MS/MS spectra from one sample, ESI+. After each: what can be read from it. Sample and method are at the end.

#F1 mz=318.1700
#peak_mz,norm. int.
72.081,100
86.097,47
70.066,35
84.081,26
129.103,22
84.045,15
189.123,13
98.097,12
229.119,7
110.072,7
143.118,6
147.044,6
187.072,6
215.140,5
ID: Small ions: 143.118 C7H15N2O+, 129.103 C6H13N2O+, 110.072 C5H8N3+, 98.097 C6H12N+, 86.097 C5H12N+, 84.081 C5H10N+, 84.045 C4H6NO+, 72.081 C4H10N+, 70.066 C4H8N+. Often a marker: 86.097 (leucine or isoleucine immonium), 84.081 (lysine or pipecolate immonium), 70.066 (proline immonium); isomers are possible. No confident formula. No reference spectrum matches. Retention time: 26 s.

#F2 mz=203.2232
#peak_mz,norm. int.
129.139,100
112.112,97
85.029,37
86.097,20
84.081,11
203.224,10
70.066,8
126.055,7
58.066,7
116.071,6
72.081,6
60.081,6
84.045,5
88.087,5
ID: C10H26N4, seen as [M+H]+; assigned to Spermine, NCCCNCCCCNCCCN. Retention time: 26 s.

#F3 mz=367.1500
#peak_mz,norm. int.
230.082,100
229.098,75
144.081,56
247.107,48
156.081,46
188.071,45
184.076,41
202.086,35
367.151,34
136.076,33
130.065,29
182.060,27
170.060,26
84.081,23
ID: Tentative formulas, best first: C17H23N2O7+ 0.85. If C17H23N2O7+: fragment formulas: 247.107 C13H15N2O3+, 230.082 C13H12NO3+, 229.098 C13H13N2O2+, 202.086 C12H12NO2+, 188.071 C11H10NO2+, 184.076 C12H10NO+, 182.060 C12H8NO+, 170.060 C11H8NO+, 156.081 C11H10N+, 144.081 C10H10N+, 136.076 C8H10NO+, 130.065 C9H8N+, 84.081 C5H10N+. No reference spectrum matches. Retention time: 27 s.

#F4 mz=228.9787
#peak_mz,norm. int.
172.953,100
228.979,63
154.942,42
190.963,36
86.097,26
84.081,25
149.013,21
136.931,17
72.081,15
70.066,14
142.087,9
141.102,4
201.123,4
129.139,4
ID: Reads as inorganic or metal-containing ion. A better scan would help confirm this. Estimated probability 0.78. Retention time: 28 s.

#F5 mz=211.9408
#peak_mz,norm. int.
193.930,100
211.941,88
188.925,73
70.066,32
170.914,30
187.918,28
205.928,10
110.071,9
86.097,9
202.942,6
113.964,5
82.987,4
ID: Reads as inorganic or metal-containing ion. Estimated probability 0.80. Retention time: 28 s.

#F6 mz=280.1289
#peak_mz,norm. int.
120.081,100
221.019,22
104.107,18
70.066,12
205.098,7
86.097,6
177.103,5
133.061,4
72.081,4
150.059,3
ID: Likely Phe-Gly-Gly, NC(Cc1ccccc1)C(=O)NCC(=O)NCC(=O)O or a close isomer (C13H17N3O4, [M+H]+). Estimated probability 0.77. Retention time: 30 s.
Peak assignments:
70.066 C4H8N+
86.097 C5H12N+
104.107 C5H14NO+
120.081 C8H10N+
177.103 C10H13N2O+
205.098 C11H13N2O2+ loss of C2H5NO2
Ranked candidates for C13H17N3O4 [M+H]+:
Phe-Gly-Gly, NC(Cc1ccccc1)C(=O)NCC(=O)NCC(=O)O, p=0.77
other, p=0.23

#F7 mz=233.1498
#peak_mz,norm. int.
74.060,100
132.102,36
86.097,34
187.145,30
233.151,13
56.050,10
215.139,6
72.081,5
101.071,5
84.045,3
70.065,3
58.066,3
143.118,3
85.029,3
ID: C10H21N2O4+; most likely C10H20N2O4 as [M+H]+. No structure assigned. Estimated probability 0.99. Retention time: 30 s.
Peak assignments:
56.050 C3H6N+
72.081 C4H10N+
74.060 C3H8NO+
86.097 C5H12N+
101.071 C4H9N2O+
132.102 C6H14NO2+
187.145 C9H19N2O2+ loss of CH2O2
215.139 C10H19N2O3+ loss of H2O
233.151 C10H21N2O4+ precursor
Ranked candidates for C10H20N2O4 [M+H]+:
Threonylleucine, CC(C)CC(NC(=O)C(N)C(C)O)C(=O)O, p=0.30
Thr-Ile, CCC(C)C(NC(=O)C(N)C(C)O)C(=O)O, p=0.10
other, p=0.60

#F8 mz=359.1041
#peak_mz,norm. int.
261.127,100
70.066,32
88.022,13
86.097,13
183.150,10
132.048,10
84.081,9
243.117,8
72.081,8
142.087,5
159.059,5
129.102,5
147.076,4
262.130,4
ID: [M+H]+ of C11H23N2O7PS, probably Phosphopantetheine, CC(C)(COP(=O)(O)O)C(O)C(=O)NCCC(=O)NCCS. Class: Organic phosphoric acids and derivatives. Estimated probability 0.73. Retention time: 31 s.
Peak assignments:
70.066 C4H8N+
72.081 C4H10N+
84.081 C5H10N+
86.097 C5H12N+
88.022 C3H6NS+
129.102 C6H13N2O+
132.048 C5H10NOS+ from *CCC(=O)NCCS
142.087 C7H12NO2+
159.059 C6H11N2OS+
183.150 C10H19N2O+
261.127 C11H21N2O3S+ from *CC(C)(C)C(O)C(=O)NCCC(=O)NCCS
Ranked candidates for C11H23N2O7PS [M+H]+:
Phosphopantetheine, CC(C)(COP(=O)(O)O)C(O)C(=O)NCCC(=O)NCCS, p=0.73
4'-Phosphopantetheine, CC(C)(COO[PH](=O)O)C(O)C(=O)NCCC(=O)NCCS, p=0.07
CC(C)(CO)C(OP(=O)(O)O)C(=O)NCCC(=O)NCCS, p=0.03
other, p=0.17

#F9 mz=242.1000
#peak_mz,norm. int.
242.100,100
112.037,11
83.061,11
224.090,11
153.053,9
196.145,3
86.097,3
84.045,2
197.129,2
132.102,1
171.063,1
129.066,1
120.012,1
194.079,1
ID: [M+Na]+ of C9H17NO5, probably pantothenic acid, CC(C)(CO)C(O)C(=O)NCCC(=O)O. Class: Organooxygen compounds. Estimated probability 0.88. Retention time: 32 s.
Peak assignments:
84.045 C4H6NO+
86.097 C5H12N+
112.037 C3H7NNaO2+
132.102 C6H14NO2+
153.053 C6H10NaO3+ loss of C3H7NO2
171.063 C6H12NaO4+ loss of C3H5NO
194.079 C8H13NNaO3+ loss of CH4O2
224.090 C9H15NNaO4+ loss of H2O
242.100 C9H17NNaO5+ precursor
Ranked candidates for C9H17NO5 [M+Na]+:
pantothenic acid, CC(C)(CO)C(O)C(=O)NCCC(=O)O, p=0.88
other, p=0.12

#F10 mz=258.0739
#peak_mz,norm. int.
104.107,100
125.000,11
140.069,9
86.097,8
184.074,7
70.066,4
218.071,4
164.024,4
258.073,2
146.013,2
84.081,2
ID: [M+K]+ of C9H17NO5, probably pantothenic acid, CC(C)(CO)C(O)C(=O)NCCC(=O)O. This ion alone may not settle the call. Estimated probability 0.72. Retention time: 32 s.
Peak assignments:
70.066 C4H8N+
86.097 C5H12N+
104.107 C5H14NO+
125.000 C4H6KO2+
184.074 C7H15KNO2+ loss of C2H2O3
258.073 C9H17KNO5+ precursor

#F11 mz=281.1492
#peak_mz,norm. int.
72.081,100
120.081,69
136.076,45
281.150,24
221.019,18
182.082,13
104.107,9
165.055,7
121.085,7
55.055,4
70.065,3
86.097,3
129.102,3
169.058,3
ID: Likely Val-Tyr, CC(C)C(N)C(=O)NC(Cc1ccc(O)cc1)C(=O)O or a close isomer (C14H20N2O4, [M+H]+). Estimated probability 0.84. Retention time: 32 s.
Peak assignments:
72.081 C4H10N+
104.107 C5H14NO+
120.081 C8H10N+
136.076 C8H10NO+
165.055 C9H9O3+
182.082 C9H12NO3+ loss of C5H9NO
281.150 C14H21N2O4+ precursor
Ranked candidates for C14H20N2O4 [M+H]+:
Val-Tyr, CC(C)C(N)C(=O)NC(Cc1ccc(O)cc1)C(=O)O, p=0.84
other, p=0.16

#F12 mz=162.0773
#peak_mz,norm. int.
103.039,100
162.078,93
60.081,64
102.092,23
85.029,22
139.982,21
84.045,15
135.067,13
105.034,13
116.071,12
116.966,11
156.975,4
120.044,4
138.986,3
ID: Tentative composition C7H8N5+. Possibly formed in the source. Retention time: 33 s.

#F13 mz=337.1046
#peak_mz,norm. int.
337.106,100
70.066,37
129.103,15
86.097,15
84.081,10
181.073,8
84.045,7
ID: Small ions: 129.103 C6H13N2O+, 86.097 C5H12N+, 84.081 C5H10N+, 84.045 C4H6NO+, 70.066 C4H8N+. Often a marker: 86.097 (leucine or isoleucine immonium), 84.081 (lysine or pipecolate immonium), 84.045 (glutamate or glutamine fragment); isomers are possible. Tentative formulas, best first: C16H13N6O3+ 0.46. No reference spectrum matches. Retention time: 33 s.

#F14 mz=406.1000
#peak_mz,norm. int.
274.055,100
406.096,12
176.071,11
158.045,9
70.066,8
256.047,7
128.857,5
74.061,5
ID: Small ions: 70.066 C4H8N+. No confident formula. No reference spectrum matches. Retention time: 34 s.

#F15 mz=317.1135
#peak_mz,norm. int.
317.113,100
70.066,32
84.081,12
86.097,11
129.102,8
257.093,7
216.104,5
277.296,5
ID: Losses from the precursor: C2H4O2 to 257.093. Tentative formulas, best first: C16H17N2O5+ 0.87. Top candidate: [M+H]+ of C16H16N2O5. If C16H17N2O5+: peaks explained: 257.093 C14H13N2O3+, 84.081 C5H10N+, 70.066 C4H8N+. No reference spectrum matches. Retention time: 35 s.

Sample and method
Source: Mus musculus
Acquired on: Q Exactive
Material: ileum
Method: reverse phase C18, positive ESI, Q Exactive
Extract: methanol-water (1:1)
Project: ABX 3D Mouse Plates 1-16
Repository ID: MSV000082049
